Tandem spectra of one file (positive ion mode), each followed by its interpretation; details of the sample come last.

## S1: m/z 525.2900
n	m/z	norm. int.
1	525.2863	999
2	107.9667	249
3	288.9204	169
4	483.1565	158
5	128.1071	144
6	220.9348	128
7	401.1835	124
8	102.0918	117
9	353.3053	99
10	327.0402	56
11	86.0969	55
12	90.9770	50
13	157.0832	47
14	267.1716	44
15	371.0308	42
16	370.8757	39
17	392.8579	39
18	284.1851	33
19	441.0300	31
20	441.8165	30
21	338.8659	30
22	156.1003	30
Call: Fragments with one fitting formula: 102.0918 C5H12NO+, 86.0969 C5H12N+. Elutes at 730 s.

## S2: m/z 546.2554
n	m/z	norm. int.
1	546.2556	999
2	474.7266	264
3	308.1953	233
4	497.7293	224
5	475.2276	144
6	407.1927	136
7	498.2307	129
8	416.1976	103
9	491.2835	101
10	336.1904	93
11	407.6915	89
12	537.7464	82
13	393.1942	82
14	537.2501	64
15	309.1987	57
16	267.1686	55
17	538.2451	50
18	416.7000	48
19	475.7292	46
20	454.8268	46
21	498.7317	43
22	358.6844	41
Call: No annotation. Elutes at 750 s.

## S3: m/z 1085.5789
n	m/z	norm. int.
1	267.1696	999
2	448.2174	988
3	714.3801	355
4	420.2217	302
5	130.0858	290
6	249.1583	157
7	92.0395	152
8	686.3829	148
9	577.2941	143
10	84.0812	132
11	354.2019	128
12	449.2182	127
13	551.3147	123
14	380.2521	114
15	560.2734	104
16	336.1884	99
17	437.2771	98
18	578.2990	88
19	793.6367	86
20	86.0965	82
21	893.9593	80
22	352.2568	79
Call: Fragments with one fitting formula: 86.0965 C5H12N+, 84.0812 C5H10N+. Elutes at 742 s.

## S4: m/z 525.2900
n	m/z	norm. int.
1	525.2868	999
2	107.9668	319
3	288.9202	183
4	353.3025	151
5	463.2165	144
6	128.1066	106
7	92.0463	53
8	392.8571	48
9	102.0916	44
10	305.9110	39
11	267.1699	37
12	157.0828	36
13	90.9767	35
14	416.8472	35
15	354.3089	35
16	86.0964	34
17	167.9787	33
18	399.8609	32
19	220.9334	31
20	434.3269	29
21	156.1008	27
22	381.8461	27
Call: Fragments with one fitting formula: 102.0916 C5H12NO+, 86.0964 C5H12N+. Elutes at 759 s.

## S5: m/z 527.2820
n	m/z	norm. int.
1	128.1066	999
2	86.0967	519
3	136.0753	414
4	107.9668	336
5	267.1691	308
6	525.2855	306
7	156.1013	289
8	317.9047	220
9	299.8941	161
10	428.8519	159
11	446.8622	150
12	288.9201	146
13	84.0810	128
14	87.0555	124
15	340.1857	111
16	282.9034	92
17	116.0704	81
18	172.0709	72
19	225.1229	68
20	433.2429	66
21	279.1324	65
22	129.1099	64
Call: Fragments with one fitting formula: 116.0704 C5H10NO2+, 87.0555 C3H7N2O+, 86.0967 C5H12N+, 84.0810 C5H10N+. Elutes at 751 s.

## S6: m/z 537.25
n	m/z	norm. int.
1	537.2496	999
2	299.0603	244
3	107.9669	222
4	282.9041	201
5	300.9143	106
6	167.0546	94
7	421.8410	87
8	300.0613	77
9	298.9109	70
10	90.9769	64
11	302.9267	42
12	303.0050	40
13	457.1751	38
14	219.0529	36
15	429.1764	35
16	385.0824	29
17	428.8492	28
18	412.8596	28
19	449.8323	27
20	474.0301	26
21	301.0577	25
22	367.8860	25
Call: Unassigned. Elutes at 729 s.

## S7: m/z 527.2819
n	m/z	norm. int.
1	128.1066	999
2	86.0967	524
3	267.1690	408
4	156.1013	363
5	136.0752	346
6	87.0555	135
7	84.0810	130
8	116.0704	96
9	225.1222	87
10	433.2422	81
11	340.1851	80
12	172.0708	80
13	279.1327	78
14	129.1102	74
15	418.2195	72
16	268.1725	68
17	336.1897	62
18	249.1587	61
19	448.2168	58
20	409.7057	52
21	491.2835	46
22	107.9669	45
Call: Fragments with one fitting formula: 116.0704 C5H10NO2+, 87.0555 C3H7N2O+, 86.0967 C5H12N+, 84.0810 C5H10N+. Elutes at 733 s.

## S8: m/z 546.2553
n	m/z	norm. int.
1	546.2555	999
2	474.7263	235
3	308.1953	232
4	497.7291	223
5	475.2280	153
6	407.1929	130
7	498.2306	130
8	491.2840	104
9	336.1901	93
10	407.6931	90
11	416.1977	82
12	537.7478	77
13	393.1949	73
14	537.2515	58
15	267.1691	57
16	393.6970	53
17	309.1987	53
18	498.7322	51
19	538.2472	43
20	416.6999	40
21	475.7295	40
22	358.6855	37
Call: No confident match or formula. Elutes at 736 s.

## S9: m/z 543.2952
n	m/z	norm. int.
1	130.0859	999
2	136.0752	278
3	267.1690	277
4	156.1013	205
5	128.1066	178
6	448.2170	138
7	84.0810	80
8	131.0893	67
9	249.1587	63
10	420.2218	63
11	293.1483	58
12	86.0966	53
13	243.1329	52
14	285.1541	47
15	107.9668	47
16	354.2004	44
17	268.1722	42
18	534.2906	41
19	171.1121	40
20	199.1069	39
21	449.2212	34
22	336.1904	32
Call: Fragments with one fitting formula: 86.0966 C5H12N+, 84.0810 C5H10N+. Elutes at 735 s.

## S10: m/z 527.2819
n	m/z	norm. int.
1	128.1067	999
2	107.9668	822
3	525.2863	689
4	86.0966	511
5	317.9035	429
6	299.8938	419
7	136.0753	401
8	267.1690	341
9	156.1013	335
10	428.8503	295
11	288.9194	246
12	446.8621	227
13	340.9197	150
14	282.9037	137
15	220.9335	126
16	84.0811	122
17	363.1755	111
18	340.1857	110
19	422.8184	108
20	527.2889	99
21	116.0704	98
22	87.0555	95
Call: Fragments with one fitting formula: 116.0704 C5H10NO2+, 87.0555 C3H7N2O+, 86.0966 C5H12N+, 84.0811 C5H10N+. Elutes at 757 s.

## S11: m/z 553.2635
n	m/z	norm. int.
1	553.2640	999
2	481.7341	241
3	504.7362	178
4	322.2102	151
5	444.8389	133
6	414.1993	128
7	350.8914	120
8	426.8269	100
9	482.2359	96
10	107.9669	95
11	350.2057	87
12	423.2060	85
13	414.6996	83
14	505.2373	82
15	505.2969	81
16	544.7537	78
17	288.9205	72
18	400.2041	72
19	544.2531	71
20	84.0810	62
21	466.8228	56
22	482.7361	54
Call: Fragments with one fitting formula: 84.0810 C5H10N+. Elutes at 763 s.

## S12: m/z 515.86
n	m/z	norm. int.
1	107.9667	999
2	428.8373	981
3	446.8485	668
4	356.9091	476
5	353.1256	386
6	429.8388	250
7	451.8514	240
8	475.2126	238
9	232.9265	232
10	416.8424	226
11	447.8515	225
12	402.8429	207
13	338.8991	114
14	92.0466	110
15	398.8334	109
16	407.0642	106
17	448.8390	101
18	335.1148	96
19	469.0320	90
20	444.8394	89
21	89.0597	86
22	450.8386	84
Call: Reads as inorganic or metal-containing ion. Confidence 0.80. Elutes at 720 s.

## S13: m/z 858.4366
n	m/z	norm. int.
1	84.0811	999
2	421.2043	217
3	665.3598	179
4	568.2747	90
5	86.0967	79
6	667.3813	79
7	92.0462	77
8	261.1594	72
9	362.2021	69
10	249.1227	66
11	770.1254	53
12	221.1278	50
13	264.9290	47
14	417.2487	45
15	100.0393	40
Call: Fragments with one fitting formula: 86.0967 C5H12N+, 84.0811 C5H10N+. Elutes at 732 s.

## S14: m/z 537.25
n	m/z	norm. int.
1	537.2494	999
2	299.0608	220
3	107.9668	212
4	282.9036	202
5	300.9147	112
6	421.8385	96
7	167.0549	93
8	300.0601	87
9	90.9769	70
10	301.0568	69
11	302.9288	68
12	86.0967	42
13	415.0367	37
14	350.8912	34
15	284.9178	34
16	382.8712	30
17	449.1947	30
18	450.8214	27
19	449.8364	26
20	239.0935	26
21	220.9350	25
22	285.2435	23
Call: Fragments with one fitting formula: 86.0967 C5H12N+. Elutes at 764 s.

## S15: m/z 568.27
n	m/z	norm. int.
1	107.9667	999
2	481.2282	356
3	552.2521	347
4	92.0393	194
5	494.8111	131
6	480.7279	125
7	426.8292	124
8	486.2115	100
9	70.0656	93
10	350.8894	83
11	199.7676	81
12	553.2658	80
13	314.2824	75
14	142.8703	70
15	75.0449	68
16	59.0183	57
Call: Fragments with one fitting formula: 75.0449 C3H7O2+, 70.0656 C4H8N+. Elutes at 765 s.

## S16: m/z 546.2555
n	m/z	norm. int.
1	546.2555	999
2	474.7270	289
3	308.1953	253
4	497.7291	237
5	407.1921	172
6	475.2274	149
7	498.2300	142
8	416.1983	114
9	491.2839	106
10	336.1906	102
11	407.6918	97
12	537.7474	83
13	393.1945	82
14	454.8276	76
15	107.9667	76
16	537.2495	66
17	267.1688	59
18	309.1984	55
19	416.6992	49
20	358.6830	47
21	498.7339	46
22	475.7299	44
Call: Unknown. Elutes at 757 s.

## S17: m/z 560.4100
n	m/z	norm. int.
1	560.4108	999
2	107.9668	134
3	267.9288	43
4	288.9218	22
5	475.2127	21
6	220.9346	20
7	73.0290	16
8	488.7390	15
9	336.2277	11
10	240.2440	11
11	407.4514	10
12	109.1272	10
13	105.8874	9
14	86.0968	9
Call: Fragments with one fitting formula: 86.0968 C5H12N+, 73.0290 C3H5O2+. Elutes at 771 s.

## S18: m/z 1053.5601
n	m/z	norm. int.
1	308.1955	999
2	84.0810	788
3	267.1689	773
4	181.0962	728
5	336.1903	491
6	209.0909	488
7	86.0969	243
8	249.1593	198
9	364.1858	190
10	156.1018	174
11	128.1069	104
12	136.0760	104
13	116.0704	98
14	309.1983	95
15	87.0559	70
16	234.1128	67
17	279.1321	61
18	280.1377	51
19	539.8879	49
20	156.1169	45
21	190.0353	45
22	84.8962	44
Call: Fragments with one fitting formula: 136.0760 C8H10NO+, 116.0704 C5H10NO2+, 87.0559 C3H7N2O+, 86.0969 C5H12N+, 84.0810 C5H10N+. Elutes at 731 s.

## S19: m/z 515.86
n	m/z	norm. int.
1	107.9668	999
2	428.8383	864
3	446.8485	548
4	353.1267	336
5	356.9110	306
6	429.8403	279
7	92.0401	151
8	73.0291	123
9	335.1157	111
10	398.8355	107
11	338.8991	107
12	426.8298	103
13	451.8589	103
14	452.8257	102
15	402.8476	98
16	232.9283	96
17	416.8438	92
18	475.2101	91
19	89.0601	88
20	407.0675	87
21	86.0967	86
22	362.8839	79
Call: Reads as inorganic or metal-containing ion. Confidence 0.80. Elutes at 714 s.

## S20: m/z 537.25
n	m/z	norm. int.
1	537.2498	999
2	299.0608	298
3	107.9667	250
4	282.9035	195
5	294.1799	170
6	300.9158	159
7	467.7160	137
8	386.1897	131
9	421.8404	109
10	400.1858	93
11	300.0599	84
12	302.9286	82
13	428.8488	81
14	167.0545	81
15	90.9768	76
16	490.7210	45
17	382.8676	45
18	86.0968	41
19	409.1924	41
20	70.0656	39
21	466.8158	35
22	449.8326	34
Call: Fragments with one fitting formula: 86.0968 C5H12N+, 70.0656 C4H8N+. Elutes at 723 s.

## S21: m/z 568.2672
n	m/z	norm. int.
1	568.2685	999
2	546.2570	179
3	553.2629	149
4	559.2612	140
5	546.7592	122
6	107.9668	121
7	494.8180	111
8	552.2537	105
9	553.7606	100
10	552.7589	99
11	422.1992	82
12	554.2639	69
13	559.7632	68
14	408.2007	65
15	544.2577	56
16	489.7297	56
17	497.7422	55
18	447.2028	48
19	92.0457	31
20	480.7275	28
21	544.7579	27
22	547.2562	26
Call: Not annotated. Elutes at 747 s.

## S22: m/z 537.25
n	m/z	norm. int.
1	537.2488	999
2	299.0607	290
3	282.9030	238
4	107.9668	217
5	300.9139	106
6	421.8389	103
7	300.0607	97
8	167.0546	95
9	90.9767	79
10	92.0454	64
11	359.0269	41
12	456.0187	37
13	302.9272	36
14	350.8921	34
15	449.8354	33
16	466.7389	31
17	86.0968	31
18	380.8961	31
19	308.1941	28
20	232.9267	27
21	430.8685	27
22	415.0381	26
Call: Fragments with one fitting formula: 86.0968 C5H12N+. Elutes at 748 s.

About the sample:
Species: Nostoc punctiforme
MS platform: Q Exactive
Preparation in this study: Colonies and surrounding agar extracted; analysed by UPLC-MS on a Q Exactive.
Genotype: pks2 knockout
Extract: colony and surrounding agar
Strain: ATCC 29133 (PCC 73102)
Data set: Nostoc punctiforme ATCC 29133
Repository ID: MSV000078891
